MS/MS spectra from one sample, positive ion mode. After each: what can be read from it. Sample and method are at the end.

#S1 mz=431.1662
129.1024 36 C6H13N2O+
182.0813 50 C9H12NO3+
204.0269 26 C7H8O7+•
215.1395 46 C10H19N2O3+
217.1187 25 C9H17N2O4+
247.1091 23
269.1135 35 C12H17N2O5+
293.1122 41
311.1220 100
431.1648 44 C18H27N2O10+ precursor
Annotation: Likely formula C18H26N2O10 ([M+H]+, ion C18H27N2O10+). Likely class: Carboxylic acids and derivatives. A better scan would help confirm this. RT = 0.7 min

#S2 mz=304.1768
187.1442 2
216.1498 1
217.1337 4 C13H17N2O+ loss of C2H5N3O
244.1446 5 C14H18N3O+ loss of CH4N2O
245.1286 54 C14H17N2O2+ loss of CH5N3
246.1321 4
262.1550 1
287.1504 17 C15H19N4O2+ loss of NH3
288.1540 1
304.1769 100 C15H22N5O2+ precursor
Annotation: [M+H]+ of C15H21N5O2; a weak lead is N=C(N)NCCCC1NC(=O)C(Cc2ccccc2)NC1=O or something close to it. Likely class: Carboxylic acids and derivatives. RT = 0.9 min.
Chance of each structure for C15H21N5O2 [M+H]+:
  0.65 N=C(N)NCCCC1NC(=O)C(Cc2ccccc2)NC1=O
  0.35 something else

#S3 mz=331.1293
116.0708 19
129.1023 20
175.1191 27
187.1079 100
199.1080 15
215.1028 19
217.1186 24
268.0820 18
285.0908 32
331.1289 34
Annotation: Small ions: 129.1023 C6H13N2O+, 116.0708 C5H10NO2+. No confident formula. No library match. RT = 1.0 min

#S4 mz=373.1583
129.1024 29 C6H13N2O+
130.0865 23 C6H12NO2+
164.0820 22
180.0658 21 C9H10NO3+
189.1347 100
211.1080 23 C10H15N2O3+
247.1443 22
310.1587 34
311.1604 28
325.1400 57
Annotation: Likely formula C14H26N2O8 ([M+Na]+, ion C14H26N2NaO8+). Another ion of the same compound would help confirm this. RT = 0.9 min

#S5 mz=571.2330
128.1071 24 C7H14NO+
225.1236 26 C11H17N2O3+
229.1186 58 C10H17N2O4+
247.1291 19 C10H19N2O5+
253.1185 28 C12H17N2O4+
271.1291 51 C12H19N2O5+
289.1396 36 C12H21N2O6+
325.1397 100
355.1501 16
373.1608 20 C16H25N2O8+
Annotation: Likely formula C22H38N2O15 ([M+H]+, ion C22H39N2O15+). RT = 0.7 min

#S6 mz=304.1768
120.0807 1
146.0813 3
217.1337 4 C13H17N2O+ loss of C2H5N3O
244.1447 6 C14H18N3O+ loss of CH4N2O
245.1287 49 C14H17N2O2+ loss of CH5N3
246.1320 3
262.1550 1
287.1504 17 C15H19N4O2+ loss of NH3
288.1540 1
304.1770 100 C15H22N5O2+ precursor
Annotation: [M+H]+ of C15H21N5O2; a weak lead is N=C(N)NCCCC1NC(=O)C(Cc2ccccc2)NC1=O or something close to it. Likely class: Carboxylic acids and derivatives. RT = 1.3 min.
Chance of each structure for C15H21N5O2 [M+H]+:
  0.66 N=C(N)NCCCC1NC(=O)C(Cc2ccccc2)NC1=O
  0.34 something else

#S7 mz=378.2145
191.1293 14 C10H15N4+
219.1245 44 C11H15N4O+
247.1193 48 C12H15N4O2+
265.1300 12 C12H17N4O3+
281.1613 31 C13H21N4O3+ loss of C5H7NO
293.1499 16 C15H21N2O4+ loss of C3H7N3
341.1711 100
342.1748 35
360.2041 22 C18H26N5O3+ loss of H2O
378.2145 70 C18H28N5O4+ precursor
Annotation: Tentative composition C18H28N5O4+. RT = 0.7 min

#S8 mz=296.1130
144.0809 5 C10H10N+
154.0500 11 C7H8NO3+
182.0450 100 C8H8NO4+
190.0864 8 C11H12NO2+
232.0971 7 C13H14NO3+ loss of CH2O2 + H2O
236.0919 25 C12H14NO4+ loss of C2H4O2
250.1076 70 C13H16NO4+ loss of CH2O2
251.1118 5
277.1479 8
296.1129 27 C14H18NO6+ precursor
Annotation: [M+H]+ of C14H17NO6; best candidate, uncertain: 2-[[(1R)-1-carboxy-2-phenylethyl]amino]pentanedioic acid, O=C(O)CCC(NC(Cc1ccccc1)C(=O)O)C(=O)O. Likely class: Carboxylic acids and derivatives. RT = 0.6 min.
Chance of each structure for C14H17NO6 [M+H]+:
  0.56 2-[[(1R)-1-carboxy-2-phenylethyl]amino]pentanedioic acid, O=C(O)CCC(NC(Cc1ccccc1)C(=O)O)C(=O)O
  0.04 2-[(1-carboxy-3-phenylpropyl)amino]butanedioic acid, O=C(O)CC(NC(CCc1ccccc1)C(=O)O)C(=O)O
  0.40 something else

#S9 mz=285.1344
110.0713 13 C5H8N3+
120.0808 4
166.0613 10 C7H8N3O2+
197.1286 2
212.1183 12 C13H14N3+ loss of C2H3NO2
244.9511 10
257.1398 14 C14H17N4O+ loss of CO
266.1389 8
268.1082 7 C15H14N3O2+ loss of NH3
285.1346 100 C15H17N4O2+ precursor
Annotation: [M+H]+ of C15H16N4O2; a weak lead is CYCLO(-HIS-PHE), O=C1NC(Cc2cnc[nH]2)C(=O)NC1Cc1ccccc1 or something close to it. Likely class: Carboxylic acids and derivatives. RT = 0.8 min.
Chance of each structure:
  0.62 CYCLO(-HIS-PHE), O=C1NC(Cc2cnc[nH]2)C(=O)NC1Cc1ccccc1 as [M+H]+
  0.07 Phe-his, NC(Cc1ccccc1)C(=O)NC(Cc1cnc[nH]1)C(=O)O as [M+H-H2O]+
  0.31 something else

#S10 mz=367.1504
144.0808 16 C10H10N+
156.0809 15 C11H10N+
188.0706 46 C11H10NO2+
202.0862 16 C12H12NO2+
229.0973 100 C13H13N2O2+
258.1125 26 C15H16NO3+
276.1231 31 C15H18NO4+ loss of C2H5NO3
331.1289 19 C17H19N2O5+ loss of 2 H2O
332.1130 65 C17H18NO6+ loss of H2O + NH3
349.1395 40 C17H21N2O6+ loss of H2O
Annotation: Likely 1-beta-D-Glucopyranosyl-L-tryptophan, NC(Cc1cn(C2OC(CO)C(O)C(O)C2O)c2ccccc12)C(=O)O or a close isomer (C17H22N2O7, [M+H]+). RT = 0.9 min.
Chance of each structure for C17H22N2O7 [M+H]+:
  0.30 Tryptophan 2-C-mannoside, NC(Cc1c(C2OC(CO)C(O)C(O)C2O)[nH]c2ccccc12)C(=O)O
  0.22 1-beta-D-Glucopyranosyl-L-tryptophan, NC(Cc1cn(C2OC(CO)C(O)C(O)C2O)c2ccccc12)C(=O)O
  0.03 O=C(O)C1Cc2c([nH]c3ccccc23)C(C(O)C(O)C(O)C(O)CO)N1
  0.45 something else

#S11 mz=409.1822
199.1079 7 C9H15N2O3+
201.1235 8 C9H17N2O3+
247.1295 8 C10H19N2O5+
281.1499 8 C14H21N2O4+
293.1497 6 C15H21N2O4+
311.1604 20 C15H23N2O5+ loss of CH6O5
325.1398 100 C15H21N2O6+ loss of CH8O4
326.1431 11
355.1503 11 C16H23N2O7+ loss of 3 H2O
373.1610 18 C16H25N2O8+ loss of 2 H2O
Annotation: Likely formula C16H28N2O10 ([M+H]+, ion C16H29N2O10+). RT = 0.9 min

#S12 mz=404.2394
195.1493 18 C11H19N2O+
223.1444 59 C12H19N2O2+
242.1865 12 C12H24N3O2+
254.1864 12 C13H24N3O2+
320.1972 100 C17H26N3O3+ loss of CH8O4
332.1974 14 C18H26N3O3+ loss of H8O4
350.2077 31 C18H28N3O4+ loss of 3 H2O
368.2183 17 C18H30N3O5+ loss of 2 H2O
386.2286 17 C18H32N3O6+ loss of H2O
404.2391 14 C18H34N3O7+ precursor
Annotation: Likely formula C18H33N3O7 ([M+H]+, ion C18H34N3O7+). RT = 0.7 min

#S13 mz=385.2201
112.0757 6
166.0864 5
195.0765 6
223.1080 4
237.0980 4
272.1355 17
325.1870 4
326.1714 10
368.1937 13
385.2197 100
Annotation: Mass differences fit NH3 to 368.1937. Small ions: 166.0864 C9H12NO2+, 112.0757 C6H10NO+. No confident formula. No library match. RT = 1.3 min

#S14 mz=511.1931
144.0809 13 C10H10N+
188.0707 14 C11H10NO2+
201.1235 41 C9H17N2O3+
202.0865 13 C12H12NO2+
229.0976 100 C13H13N2O2+
243.1342 54 C11H19N2O4+
258.1128 18 C15H16NO3+
276.1234 25 C15H18NO4+
332.1130 39 C17H18NO6+
349.1399 50 C17H21N2O6+
Annotation: Likely formula C23H30N2O11 ([M+H]+, ion C23H31N2O11+). RT = 0.9 min

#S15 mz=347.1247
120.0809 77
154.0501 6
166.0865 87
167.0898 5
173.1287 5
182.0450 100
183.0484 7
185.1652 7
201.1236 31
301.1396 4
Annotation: Small ions: 166.0865 C9H12NO2+, 154.0501 C7H8NO3+. No confident formula. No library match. RT = 0.6 min

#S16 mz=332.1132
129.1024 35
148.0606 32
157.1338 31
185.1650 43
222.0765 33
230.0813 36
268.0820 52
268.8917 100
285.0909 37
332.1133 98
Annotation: Tentative composition C17H18NO6+. Another ion of the same compound would help confirm this. RT = 0.9 min

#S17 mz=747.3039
128.1071 59 C7H14NO+
148.0606 11 C5H10NO4+
261.1447 30 C11H21N2O5+
303.1555 100 C13H23N2O6+
304.1589 8
339.1555 54 C16H23N2O6+
340.1584 6
369.1664 11 C17H25N2O7+
387.1767 19 C17H27N2O8+
405.1866 5 C17H29N2O9+
Annotation: Tentative composition C29H51N2O20+. RT = 1.3 min

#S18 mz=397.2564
167.1545 3 C10H19N2+
175.1191 9 C6H15N4O2+
195.1493 7 C11H19N2O+
223.1443 5 C12H19N2O2+
292.1178 3
310.1286 4
312.1643 4
314.1825 20 C13H24N5O4+ loss of C5H9N
380.2296 9 C18H30N5O4+ loss of NH3
397.2563 100 C18H33N6O4+ precursor
Annotation: Likely formula C18H32N6O4 ([M+H]+, ion C18H33N6O4+). RT = 0.7 min

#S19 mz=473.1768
126.0551 22 C6H8NO2+
182.0813 26 C9H12NO3+
215.1393 78 C10H19N2O3+
243.1132 44 C14H15N2O2+
247.1081 35 C13H15N2O3+
271.1080 100
289.1186 50 C15H17N2O4+
293.1134 72 C14H17N2O5+
317.1136 45
335.1241 39 C16H19N2O6+
Annotation: Likely formula C20H28N2O11 ([M+H]+, ion C20H29N2O11+). RT = 0.8 min

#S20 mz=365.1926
128.1071 13 C7H14NO+
132.1020 33 C6H14NO2+
157.1339 10 C8H17N2O+
181.1335 9 C10H17N2O+
199.1444 20 C10H19N2O2+
203.1393 58 C9H19N2O3+
227.1393 12 C11H19N2O3+
245.1499 100 C11H21N2O4+
280.0747 14
281.1499 62 C14H21N2O4+ loss of CH8O4
Annotation: Likely formula C15H28N2O8 ([M+H]+, ion C15H29N2O8+). RT = 1.3 min

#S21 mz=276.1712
120.0809 5
129.1024 6 C6H13N2O+
175.0868 5 C10H11N2O+
193.9302 10
211.9409 7
229.1551 7
231.1495 10 C14H19N2O+ loss of CH3NO
259.1444 100 C15H19N2O2+ loss of NH3
260.1479 7
276.1710 62 C15H22N3O2+ precursor
Annotation: Tentative composition C15H22N3O2+. RT = 1.0 min.
Chance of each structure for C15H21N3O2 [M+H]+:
  0.28 3-(4-aminobutyl)-6-benzylpiperazine-2,5-dione, NCCCCC1NC(=O)C(Cc2ccccc2)NC1=O
  0.72 something else

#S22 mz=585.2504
128.1071 78 C7H14NO+
148.0607 16 C5H10NO4+
257.1499 10 C12H21N2O4+
261.1449 31 C11H21N2O5+
303.1554 100 C13H23N2O6+
304.1593 11
339.1555 83
340.1595 8
369.1661 13
387.1766 19 C17H27N2O8+
Annotation: Likely formula C23H40N2O15 ([M+H]+, ion C23H41N2O15+). A better scan would help confirm this. RT = 1.2 min

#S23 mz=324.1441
112.0506 2
116.0707 2 C5H10NO2+
164.0708 3 C9H10NO2+
166.0614 8
195.0879 3
210.0763 20 C10H12NO4+
250.0710 3 C12H12NO5+ loss of C4H10O
278.0661 2
278.1028 3 C14H16NO5+ loss of C2H6O
324.1445 100 C16H22NO6+ precursor
Annotation: Tentative composition C16H22NO6+. The call may need more than this one scan. RT = 1.0 min

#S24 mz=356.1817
130.0864 24 C6H12NO2+
178.0726 25
183.1130 80 C9H15N2O2+
211.1079 36 C10H15N2O3+
224.0781 100
239.1029 94 C11H15N2O4+
241.1186 18 C11H17N2O4+
259.1291 61 C11H19N2O5+ loss of C5H7NO
289.0484 17
356.1820 70 C16H26N3O6+ precursor
Annotation: Likely formula C16H25N3O6 ([M+H]+, ion C16H26N3O6+). RT = 0.7 min

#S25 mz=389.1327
129.1023 17 C6H13N2O+
175.1192 7
210.0527 6 C11H9NNaO2+
227.0793 10 C11H12N2NaO2+
240.0979 8
243.1342 7 C11H19N2O4+
269.0900 24 C13H14N2NaO3+
309.1217 6 C16H18N2NaO3+ loss of CH4O4
371.1218 8 C17H20N2NaO6+ loss of H2O
389.1324 100 C17H22N2NaO7+ precursor
Annotation: Likely formula C17H22N2O7 ([M+Na]+, ion C17H22N2NaO7+). RT = 0.9 min.
Chance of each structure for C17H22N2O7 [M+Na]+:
  0.07 O=CC(NC(Cc1c[nH]c2ccccc12)C(=O)O)C(O)C(O)C(O)CO (in silico)
  0.06 O=C(O)C(CC1=C2C=CC=CC2N=C1)NCC1(O)OCC(O)C(O)C1O
  0.87 something else

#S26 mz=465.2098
141.1023 11 C7H13N2O+
183.1244 11 C8H15N4O+
258.1566 20 C10H20N5O3+
262.9642 11
265.1186 11 C13H17N2O4+
350.9443 15
362.1716 11 C18H24N3O5+
404.1933 18 C19H26N5O5+ loss of CH3NO2
421.2199 59 C19H29N6O5+ loss of CO2
465.2101 100 C20H29N6O7+ precursor
Annotation: Likely formula C20H28N6O7 ([M+H]+, ion C20H29N6O7+). RT = 0.7 min

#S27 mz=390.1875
132.1021 100 C6H14NO2+
195.0767 31 C9H11N2O3+
213.0873 33 C9H13N2O4+
231.0979 32 C9H15N2O5+
241.0823 49 C10H13N2O5+
243.1343 26 C11H19N2O4+
259.0930 16 C10H15N2O6+
271.1656 12 C13H23N2O4+
307.1657 14
355.1870 21
Annotation: [M+H]+ of C16H27N3O8; a weak lead is Glu-Ile-Glu, CCC(C)C(NC(=O)C(N)CCC(=O)O)C(=O)NC(CCC(=O)O)C(=O)O or something close to it. RT = 1.2 min

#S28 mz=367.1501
144.0809 32 C10H10N+
188.0708 54 C11H10NO2+
202.0863 28 C12H12NO2+
229.0975 100 C13H13N2O2+
230.0816 38 C13H12NO3+
258.1129 49 C15H16NO3+
276.1230 42 C15H18NO4+ loss of C2H5NO3
331.1292 29 C17H19N2O5+ loss of 2 H2O
332.1133 72 C17H18NO6+ loss of H2O + NH3
349.1398 51 C17H21N2O6+ loss of H2O
Annotation: Likely 1-beta-D-Glucopyranosyl-L-tryptophan, NC(Cc1cn(C2OC(CO)C(O)C(O)C2O)c2ccccc12)C(=O)O or a close isomer (C17H22N2O7, [M+H]+). RT = 1.3 min.
Chance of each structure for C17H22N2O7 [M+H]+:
  0.30 Tryptophan 2-C-mannoside, NC(Cc1c(C2OC(CO)C(O)C(O)C2O)[nH]c2ccccc12)C(=O)O
  0.22 1-beta-D-Glucopyranosyl-L-tryptophan, NC(Cc1cn(C2OC(CO)C(O)C(O)C2O)c2ccccc12)C(=O)O
  0.03 O=C(O)C1Cc2c([nH]c3ccccc23)C(C(O)C(O)C(O)C(O)CO)N1
  0.45 something else

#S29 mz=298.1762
115.0868 7 C5H11N2O+
167.1545 100 C10H19N2+
195.1493 75 C11H19N2O+
201.1235 39 C9H17N2O3+ loss of C5H7NO
223.1444 62 C12H19N2O2+ loss of C2H5NO2
235.1081 16 C12H15N2O3+ loss of C2H9NO
253.1181 8 C12H17N2O4+ loss of C2H7N
263.1028 10
281.1128 7
298.1763 46 C14H24N3O4+ precursor
Annotation: Tentative composition C14H24N3O4+. RT = 0.9 min

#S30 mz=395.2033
178.0863 14 C10H12NO2+
198.0762 19 C9H12NO4+
233.1497 10 C10H21N2O4+
310.1846 8
311.1604 100 C15H23N2O5+ loss of CH8O4
312.1638 11
313.1765 8 C15H25N2O5+ loss of CH6O4
341.1711 16 C16H25N2O6+ loss of 3 H2O
359.1817 40 C16H27N2O7+ loss of 2 H2O
377.1924 8 C16H29N2O8+ loss of H2O
Annotation: Tentative composition C16H31N2O9+. RT = 0.7 min

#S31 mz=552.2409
128.1070 31 C7H14NO+
132.1020 67 C6H14NO2+
285.1450 21 C13H21N2O5+
309.1082 50
337.1033 56
349.1033 61
450.1876 23 C21H28N3O8+
468.1980 100 C21H30N3O9+ loss of CH8O4
480.1982 30 C22H30N3O9+ loss of H8O4
498.2076 30 C22H32N3O10+ loss of 3 H2O
Annotation: Likely formula C22H37N3O13 ([M+H]+, ion C22H38N3O13+). A better scan would help confirm this. RT = 1.3 min

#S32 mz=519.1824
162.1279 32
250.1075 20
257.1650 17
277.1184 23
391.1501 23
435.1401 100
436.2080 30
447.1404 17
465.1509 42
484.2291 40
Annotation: Likely metal adduct ion. RT = 1.3 min

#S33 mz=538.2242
148.0605 46 C5H10NO4+
201.1236 78 C9H17N2O3+
239.1396 44 C12H19N2O3+
243.1342 94 C11H19N2O4+
257.1502 37 C12H21N2O4+
295.0934 38 C13H15N2O6+
323.0880 72
335.0880 53
454.1821 100 C20H28N3O9+ loss of CH8O4
466.1835 36 C21H28N3O9+ loss of H8O4
Annotation: Tentative composition C21H36N3O13+. RT = 1.1 min

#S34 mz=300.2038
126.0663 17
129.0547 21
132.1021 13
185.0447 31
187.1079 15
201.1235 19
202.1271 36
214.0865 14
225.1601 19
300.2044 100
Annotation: Small ions: 126.0663 C5H8N3O+. No confident formula. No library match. RT = 0.7 min

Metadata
Species: Streptomyces sp. BK447
Mass spectrometer: Q Exactive
Run details: material: culture supernatant; medium: R2A; extract: methanol-water (1:1); method: C18 reverse phase, positive mode, Q Exactive; strain: Streptomyces sp. BK447
Project: Populus trees 153 microbial isolates
